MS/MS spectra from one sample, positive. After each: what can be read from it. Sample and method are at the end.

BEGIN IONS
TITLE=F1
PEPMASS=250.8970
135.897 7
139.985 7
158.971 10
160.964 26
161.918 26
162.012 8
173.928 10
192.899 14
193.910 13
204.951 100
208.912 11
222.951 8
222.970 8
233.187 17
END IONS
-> Reads as inorganic or metal-containing ion. Confidence 0.65. Elutes at 0.2 min.

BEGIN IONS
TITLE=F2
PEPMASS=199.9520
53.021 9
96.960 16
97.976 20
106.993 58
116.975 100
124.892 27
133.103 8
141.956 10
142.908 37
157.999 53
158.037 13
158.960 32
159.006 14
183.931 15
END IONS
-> Reads as inorganic or metal-containing ion. Confidence 0.65. Elutes at 0.5 min.

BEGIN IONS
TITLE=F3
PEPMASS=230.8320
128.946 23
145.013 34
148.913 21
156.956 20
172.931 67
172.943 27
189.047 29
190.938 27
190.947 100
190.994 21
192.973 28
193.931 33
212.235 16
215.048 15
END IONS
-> Reads as inorganic or metal-containing ion. Confidence 0.65. Elutes at 0.4 min.

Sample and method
Organism: Lecanicillium psalliotae
Mass spectrometer: Xevo TQ MS
This injection: medium: oats; strain: H35
Dataset: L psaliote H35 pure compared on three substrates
